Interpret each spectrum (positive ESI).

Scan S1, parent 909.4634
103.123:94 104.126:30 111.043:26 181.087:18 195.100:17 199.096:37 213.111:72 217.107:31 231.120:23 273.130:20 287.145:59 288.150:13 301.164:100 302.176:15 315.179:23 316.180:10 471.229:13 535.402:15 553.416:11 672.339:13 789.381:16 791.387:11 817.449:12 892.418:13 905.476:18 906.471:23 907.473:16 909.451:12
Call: Fragments with one fitting formula: 103.123 C5H15N2+. tR 14.3 min.

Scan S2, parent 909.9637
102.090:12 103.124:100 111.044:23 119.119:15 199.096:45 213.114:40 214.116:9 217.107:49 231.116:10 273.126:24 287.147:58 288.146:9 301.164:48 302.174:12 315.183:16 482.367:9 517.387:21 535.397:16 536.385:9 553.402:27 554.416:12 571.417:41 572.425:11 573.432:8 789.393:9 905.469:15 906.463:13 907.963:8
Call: Fragments with one fitting formula: 119.119 C5H15N2O+, 103.124 C5H15N2+. tR 20.5 min.

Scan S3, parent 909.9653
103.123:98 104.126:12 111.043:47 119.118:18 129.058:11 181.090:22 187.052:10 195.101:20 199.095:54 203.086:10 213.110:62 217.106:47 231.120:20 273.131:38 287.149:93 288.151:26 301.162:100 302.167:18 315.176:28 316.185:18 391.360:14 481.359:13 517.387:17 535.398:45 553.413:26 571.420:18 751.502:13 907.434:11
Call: Fragments with one fitting formula: 119.118 C5H15N2O+, 103.123 C5H15N2+. tR 14.3 min.

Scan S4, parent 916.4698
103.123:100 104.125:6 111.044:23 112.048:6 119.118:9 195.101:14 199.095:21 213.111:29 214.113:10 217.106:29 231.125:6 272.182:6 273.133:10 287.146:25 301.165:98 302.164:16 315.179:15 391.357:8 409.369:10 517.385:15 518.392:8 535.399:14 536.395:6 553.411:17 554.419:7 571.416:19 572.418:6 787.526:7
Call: Fragments with one fitting formula: 119.118 C5H15N2O+, 103.123 C5H15N2+. tR 14.3 min.

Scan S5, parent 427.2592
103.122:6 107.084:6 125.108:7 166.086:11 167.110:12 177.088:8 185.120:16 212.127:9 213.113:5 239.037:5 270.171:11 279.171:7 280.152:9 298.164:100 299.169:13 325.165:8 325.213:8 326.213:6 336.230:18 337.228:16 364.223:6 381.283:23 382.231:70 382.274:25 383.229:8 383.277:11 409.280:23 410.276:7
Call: Fragments with one fitting formula: 125.108 C7H13N2+, 103.122 C5H15N2+. tR 14.3 min.

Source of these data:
Study organism: Colostethus panamansis
Instrument: maXis
Extract: ethyl acetate
Medium: R2A broth
Setting: dorsal skin
Project: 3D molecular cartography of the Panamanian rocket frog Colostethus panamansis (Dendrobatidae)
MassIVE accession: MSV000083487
